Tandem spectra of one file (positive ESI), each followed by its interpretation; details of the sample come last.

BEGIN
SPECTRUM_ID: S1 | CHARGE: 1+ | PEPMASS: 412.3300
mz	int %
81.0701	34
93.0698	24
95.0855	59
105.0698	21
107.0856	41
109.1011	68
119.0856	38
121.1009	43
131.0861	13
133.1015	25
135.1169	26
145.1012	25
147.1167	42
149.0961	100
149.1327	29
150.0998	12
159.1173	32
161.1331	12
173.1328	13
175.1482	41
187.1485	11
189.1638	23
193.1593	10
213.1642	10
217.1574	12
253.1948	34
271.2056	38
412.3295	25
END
Small ions: 173.1328 C13H17+, 161.1331 C12H17+, 159.1173 C12H15+, 149.1327 C11H17+, 149.0961 C10H13O+, 147.1167 C11H15+, 145.1012 C11H13+, 135.1169 C10H15+, 133.1015 C10H13+, 131.0861 C10H11+, 121.1009 C9H13+, 119.0856 C9H11+, 109.1011 C8H13+, 107.0856 C8H11+, 105.0698 C8H9+, 95.0855 C7H11+, 93.0698 C7H9+, 81.0701 C6H9+. It comes off at 369 s.

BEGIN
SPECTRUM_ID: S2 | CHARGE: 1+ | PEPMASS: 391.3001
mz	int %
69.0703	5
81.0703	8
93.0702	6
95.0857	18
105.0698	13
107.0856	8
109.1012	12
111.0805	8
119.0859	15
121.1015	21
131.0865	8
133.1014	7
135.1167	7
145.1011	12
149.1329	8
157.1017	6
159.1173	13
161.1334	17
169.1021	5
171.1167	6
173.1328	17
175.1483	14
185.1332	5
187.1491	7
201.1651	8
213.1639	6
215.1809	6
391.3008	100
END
Tentative composition C28H39O+. This scan alone may not settle the call. (p = 0.68). It comes off at 370 s.
Peak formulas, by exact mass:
- 69.0703 C5H9+
- 81.0703 C6H9+
- 93.0702 C7H9+
- 95.0857 C7H11+
- 105.0698 C8H9+
- 107.0856 C8H11+
- 109.1012 C8H13+
- 111.0805 C7H11O+
- 119.0859 C9H11+
- 121.1015 C9H13+
- 133.1014 C10H13+
- 135.1167 C10H15+
- 145.1011 C11H13+
- 149.1329 C11H17+
- 157.1017 C12H13+
- 159.1173 C12H15+
- 161.1334 C12H17+
- 169.1021 C13H13+
- 171.1167 C13H15+
- 173.1328 C13H17+
- 175.1483 C13H19+
- 185.1332 C14H17+
- 213.1639 C16H21+
- 391.3008 C28H39O+ precursor

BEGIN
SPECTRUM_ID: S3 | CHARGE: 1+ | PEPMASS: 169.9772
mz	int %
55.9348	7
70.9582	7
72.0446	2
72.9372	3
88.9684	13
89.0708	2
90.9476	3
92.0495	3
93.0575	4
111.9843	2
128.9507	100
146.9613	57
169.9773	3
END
Likely inorganic or metal-containing ion. (p = 0.80). It comes off at 371 s.

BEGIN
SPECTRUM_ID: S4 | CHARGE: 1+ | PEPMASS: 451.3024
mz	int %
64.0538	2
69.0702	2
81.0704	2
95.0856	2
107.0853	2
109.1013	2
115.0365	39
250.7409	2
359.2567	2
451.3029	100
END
Likely formula C24H44O6 ([M+Na]+, ion C24H44NaO6+). (p = 0.76). It comes off at 372 s.
Peak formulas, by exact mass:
- 69.0702 C5H9+
- 81.0704 C6H9+
- 95.0856 C7H11+
- 107.0853 C8H11+
- 109.1013 C8H13+
- 115.0365 C3H8NaO3+
- 451.3029 C24H44NaO6+ precursor

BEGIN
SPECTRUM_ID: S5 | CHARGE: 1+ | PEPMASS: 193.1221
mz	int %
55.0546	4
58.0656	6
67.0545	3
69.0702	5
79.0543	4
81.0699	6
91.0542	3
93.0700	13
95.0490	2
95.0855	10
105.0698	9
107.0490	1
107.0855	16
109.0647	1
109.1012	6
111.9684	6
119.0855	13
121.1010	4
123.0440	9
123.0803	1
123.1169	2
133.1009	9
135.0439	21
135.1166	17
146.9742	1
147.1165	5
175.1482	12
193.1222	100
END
Likely formula C12H16O2 ([M+H]+, ion C12H17O2+). (p = 0.87). It comes off at 372 s.
Peak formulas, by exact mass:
- 55.0546 C4H7+
- 67.0545 C5H7+
- 69.0702 C5H9+
- 79.0543 C6H7+
- 81.0699 C6H9+
- 91.0542 C7H7+
- 93.0700 C7H9+
- 95.0490 C6H7O+ loss of C6H10O
- 95.0855 C7H11+ loss of C5H6O2
- 105.0698 C8H9+ loss of C4H8O2
- 107.0490 C7H7O+ loss of C5H10O
- 107.0855 C8H11+ loss of C4H6O2
- 109.0647 C7H9O+ loss of C5H8O
- 109.1012 C8H13+ loss of C4H4O2
- 119.0855 C9H11+ loss of C3H6O2
- 121.1010 C9H13+ loss of C3H4O2
- 123.0440 C7H7O2+ loss of C5H10
- 123.0803 C8H11O+ loss of C4H6O
- 123.1169 C9H15+ loss of C3H2O2
- 133.1009 C10H13+ loss of C2H4O2
- 135.0439 C8H7O2+ loss of C4H10
- 135.1166 C10H15+ loss of C2H2O2
- 147.1165 C11H15+ loss of CH2O2
- 193.1222 C12H17O2+ precursor

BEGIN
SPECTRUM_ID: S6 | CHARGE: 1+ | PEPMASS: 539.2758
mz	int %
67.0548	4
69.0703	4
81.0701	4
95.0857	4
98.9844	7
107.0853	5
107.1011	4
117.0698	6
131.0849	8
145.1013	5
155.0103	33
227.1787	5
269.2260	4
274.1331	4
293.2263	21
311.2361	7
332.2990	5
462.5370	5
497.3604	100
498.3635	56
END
Small ions: 145.1013 C11H13+, 131.0849 C10H11+, 117.0698 C9H9+, 107.0853 C8H11+. It comes off at 372 s.

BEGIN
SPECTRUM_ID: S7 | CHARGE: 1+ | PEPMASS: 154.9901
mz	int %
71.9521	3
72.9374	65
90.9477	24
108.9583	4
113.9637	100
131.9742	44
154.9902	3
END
Likely inorganic or metal-containing ion. (p = 0.80). It comes off at 373 s.

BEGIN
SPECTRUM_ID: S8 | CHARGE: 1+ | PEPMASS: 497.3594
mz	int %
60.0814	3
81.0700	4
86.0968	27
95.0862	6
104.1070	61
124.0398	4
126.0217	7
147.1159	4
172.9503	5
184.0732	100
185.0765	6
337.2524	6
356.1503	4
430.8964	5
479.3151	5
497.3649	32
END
Small ions: 104.1070 C5H14NO+, 95.0862 C7H11+, 86.0968 C5H12N+. It comes off at 374 s.

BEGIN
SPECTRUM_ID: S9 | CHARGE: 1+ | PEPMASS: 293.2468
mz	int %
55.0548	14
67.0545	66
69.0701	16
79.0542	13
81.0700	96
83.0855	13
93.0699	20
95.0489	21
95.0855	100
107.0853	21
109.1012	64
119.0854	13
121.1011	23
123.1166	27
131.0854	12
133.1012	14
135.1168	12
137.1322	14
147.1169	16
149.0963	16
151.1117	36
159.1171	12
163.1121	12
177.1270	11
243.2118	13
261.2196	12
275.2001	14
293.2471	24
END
Tentatively the lipid FA 18:3 methyl ester (C19H32O2, [M+H]+). (p = 0.84). It comes off at 374 s.
Peak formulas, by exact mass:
- 55.0548 C4H7+
- 67.0545 C5H7+
- 69.0701 C5H9+
- 79.0542 C6H7+
- 81.0700 C6H9+
- 83.0855 C6H11+
- 93.0699 C7H9+
- 95.0489 C6H7O+
- 95.0855 C7H11+
- 107.0853 C8H11+
- 109.1012 C8H13+
- 119.0854 C9H11+
- 121.1011 C9H13+
- 123.1166 C9H15+
- 131.0854 C10H11+
- 133.1012 C10H13+
- 135.1168 C10H15+
- 137.1322 C10H17+
- 147.1169 C11H15+
- 149.0963 C10H13O+
- 151.1117 C10H15O+
- 159.1171 C12H15+
- 163.1121 C11H15O+
- 177.1270 C12H17O+
- 243.2118 C18H27+ loss of CH6O2
- 293.2471 C19H33O2+ precursor

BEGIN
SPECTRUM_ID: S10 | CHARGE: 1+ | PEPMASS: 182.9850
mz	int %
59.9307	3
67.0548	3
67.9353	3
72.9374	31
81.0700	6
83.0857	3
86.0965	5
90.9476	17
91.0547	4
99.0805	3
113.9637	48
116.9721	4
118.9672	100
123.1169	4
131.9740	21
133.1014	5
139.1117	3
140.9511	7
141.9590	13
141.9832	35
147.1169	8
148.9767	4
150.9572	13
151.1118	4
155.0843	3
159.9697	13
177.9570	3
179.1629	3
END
Likely inorganic or metal-containing ion. (p = 0.80). It comes off at 375 s.

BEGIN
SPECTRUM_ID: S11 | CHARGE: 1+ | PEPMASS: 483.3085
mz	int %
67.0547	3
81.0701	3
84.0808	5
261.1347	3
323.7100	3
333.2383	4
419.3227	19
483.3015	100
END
Small ions: 84.0808 C5H10N+, 81.0701 C6H9+, 67.0547 C5H7+. It comes off at 376 s.

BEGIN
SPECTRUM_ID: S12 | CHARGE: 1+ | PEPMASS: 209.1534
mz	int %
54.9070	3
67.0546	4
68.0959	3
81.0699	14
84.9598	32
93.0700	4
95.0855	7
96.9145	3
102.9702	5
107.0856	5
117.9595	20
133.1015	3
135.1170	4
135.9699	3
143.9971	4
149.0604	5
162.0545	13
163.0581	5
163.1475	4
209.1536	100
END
Composition C13H21O2+; not identified further. This scan alone may not settle the call. It comes off at 376 s.

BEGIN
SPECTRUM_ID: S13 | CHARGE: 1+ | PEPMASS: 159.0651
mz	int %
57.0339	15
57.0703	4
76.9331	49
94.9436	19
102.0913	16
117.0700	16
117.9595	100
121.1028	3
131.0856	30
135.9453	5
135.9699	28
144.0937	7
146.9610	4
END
Likely inorganic or metal-containing ion. This scan alone may not settle the call. (p = 0.78). It comes off at 378 s.

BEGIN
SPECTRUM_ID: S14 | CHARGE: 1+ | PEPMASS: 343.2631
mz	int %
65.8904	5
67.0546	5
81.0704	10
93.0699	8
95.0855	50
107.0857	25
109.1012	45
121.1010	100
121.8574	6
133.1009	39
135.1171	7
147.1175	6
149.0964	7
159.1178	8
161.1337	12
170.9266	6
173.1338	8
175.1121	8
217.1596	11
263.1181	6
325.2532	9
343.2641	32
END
Tentative composition C23H35O2+. (p = 0.69). It comes off at 380 s.
Peak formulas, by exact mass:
- 67.0546 C5H7+
- 81.0704 C6H9+
- 93.0699 C7H9+
- 95.0855 C7H11+
- 107.0857 C8H11+
- 109.1012 C8H13+
- 121.1010 C9H13+
- 133.1009 C10H13+
- 135.1171 C10H15+
- 147.1175 C11H15+
- 149.0964 C10H13O+
- 159.1178 C12H15+
- 175.1121 C12H15O+
- 325.2532 C23H33O+ loss of H2O
- 343.2641 C23H35O2+ precursor
Ranked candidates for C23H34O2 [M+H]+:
- C=C1C=C2C(C)CC3C(CCC4(C)C3CCC4(O)C(C)=O)C2(C)CC1 7%
- C=C1C(=CC=C2CCCC3(C)C2CCC3C(C)C=O)CC(O)CC1C 6%
- C=CC1=CCC2C3CCC4CC(OC(C)=O)CCC4(C)C3CCC12C 4%
- none of these 83%

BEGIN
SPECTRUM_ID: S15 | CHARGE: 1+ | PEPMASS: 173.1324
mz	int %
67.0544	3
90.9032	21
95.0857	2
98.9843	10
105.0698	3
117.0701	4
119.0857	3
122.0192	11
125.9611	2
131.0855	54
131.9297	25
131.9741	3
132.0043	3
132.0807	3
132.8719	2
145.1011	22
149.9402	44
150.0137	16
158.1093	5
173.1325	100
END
Composition C13H17+; not identified further. It comes off at 380 s.

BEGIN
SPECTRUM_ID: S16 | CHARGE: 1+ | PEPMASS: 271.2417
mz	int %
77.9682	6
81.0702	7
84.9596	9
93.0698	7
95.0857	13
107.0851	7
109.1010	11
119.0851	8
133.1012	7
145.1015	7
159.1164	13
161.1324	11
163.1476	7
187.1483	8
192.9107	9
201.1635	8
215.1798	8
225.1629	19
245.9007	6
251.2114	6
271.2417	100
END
Tentative composition C20H31+. (p = 0.80). It comes off at 382 s.
Peak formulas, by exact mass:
- 81.0702 C6H9+
- 93.0698 C7H9+
- 95.0857 C7H11+
- 107.0851 C8H11+
- 109.1010 C8H13+
- 119.0851 C9H11+
- 133.1012 C10H13+
- 145.1015 C11H13+
- 159.1164 C12H15+
- 161.1324 C12H17+
- 163.1476 C12H19+
- 187.1483 C14H19+ loss of C6H12
- 201.1635 C15H21+ loss of C5H10
- 215.1798 C16H23+ loss of C4H8
- 271.2417 C20H31+ precursor
Ranked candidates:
- C=CC1(C)CC=C2C(C=CC3C(C)(C)CCCC23C)C1 as [M+H]+ 8%
- Pachydictyol A, C=C1CCC(C(C)CCC=C(C)C)C(O)C2C(C)=CCC12 as [M+H-H2O]+ 7%
- C=CC1=C(C=C(C)C(C)C)C=CC2C(C)CCCC12C as [M+H]+ 5%
- none of these 80%

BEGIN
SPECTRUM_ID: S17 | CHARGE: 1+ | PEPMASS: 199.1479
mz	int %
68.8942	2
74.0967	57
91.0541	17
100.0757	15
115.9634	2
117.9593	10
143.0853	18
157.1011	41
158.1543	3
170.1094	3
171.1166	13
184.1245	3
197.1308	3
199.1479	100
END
Composition C15H19+; not identified further. (p = 1.00). It comes off at 383 s.
Peak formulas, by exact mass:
- 91.0541 C7H7+
- 143.0853 C11H11+ loss of C4H8
- 157.1011 C12H13+ loss of C3H6
- 171.1166 C13H15+ loss of C2H4
- 199.1479 C15H19+ precursor

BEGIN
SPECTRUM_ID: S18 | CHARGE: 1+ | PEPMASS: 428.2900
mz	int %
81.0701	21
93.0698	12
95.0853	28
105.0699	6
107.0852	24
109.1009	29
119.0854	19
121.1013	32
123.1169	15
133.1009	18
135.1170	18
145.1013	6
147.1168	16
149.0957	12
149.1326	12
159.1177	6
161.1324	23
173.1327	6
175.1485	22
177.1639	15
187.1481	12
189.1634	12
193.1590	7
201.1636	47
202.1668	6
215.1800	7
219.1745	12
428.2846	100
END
Ranked ion formulas (unconfirmed): C25H38N3O3+ (100% of fragment height). Top candidate: [M+H]+ of C25H37N3O3. If C25H38N3O3+: fragments: 219.1745 C15H23O+, 215.1800 C16H23+, 201.1636 C15H21+, 193.1590 C13H21O+, 189.1634 C14H21+, 187.1481 C14H19+, 177.1639 C13H21+, 175.1485 C13H19+, 173.1327 C13H17+, 161.1324 C12H17+, 159.1177 C12H15+, 149.1326 C11H17+, 149.0957 C10H13O+, 147.1168 C11H15+, 145.1013 C11H13+, 135.1170 C10H15+, 133.1009 C10H13+, 123.1169 C9H15+, 121.1013 C9H13+, 119.0854 C9H11+, 109.1009 C8H13+, 107.0852 C8H11+, 105.0699 C8H9+, 95.0853 C7H11+, 93.0698 C7H9+, 81.0701 C6H9+. It comes off at 384 s.

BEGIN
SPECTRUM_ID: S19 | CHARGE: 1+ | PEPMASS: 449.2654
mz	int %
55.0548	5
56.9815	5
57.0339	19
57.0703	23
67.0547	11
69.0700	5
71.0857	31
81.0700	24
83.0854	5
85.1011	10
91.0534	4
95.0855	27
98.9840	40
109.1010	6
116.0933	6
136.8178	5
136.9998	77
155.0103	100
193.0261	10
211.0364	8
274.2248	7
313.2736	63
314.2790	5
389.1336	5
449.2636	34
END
Tentative composition C22H42O7P+. Another ion of the same compound would help confirm this. (p = 0.68). It comes off at 385 s.
Peak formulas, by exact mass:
- 55.0548 C4H7+
- 57.0339 C3H5O+
- 57.0703 C4H9+
- 67.0547 C5H7+
- 69.0700 C5H9+
- 71.0857 C5H11+
- 81.0700 C6H9+
- 83.0854 C6H11+
- 85.1011 C6H13+
- 95.0855 C7H11+
- 98.9840 H4O4P+
- 109.1010 C8H13+
- 136.9998 C3H6O4P+
- 155.0103 C3H8O5P+
- 193.0261 C6H10O5P+
- 211.0364 C6H12O6P+
- 313.2736 C19H37O3+
- 449.2636 C22H42O7P+ precursor

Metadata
Species: Mus musculus
Instrument: Q Exactive
Preparation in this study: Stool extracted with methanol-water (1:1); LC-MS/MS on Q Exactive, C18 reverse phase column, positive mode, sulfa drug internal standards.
Sample: sleep: sleep deprivation; material: stool; treatment: BBS (control); extract: methanol-water (1:1); latitude and longitude as deposited: 42.06 N, 87.67 W; strain: C57BL/6N; time: post stress; method: C18 reverse phase, positive mode, Q Exactive
Title: ONR Primary - Stool
Tags: sleep, GNPS, ONR, Stool, Metabolomics
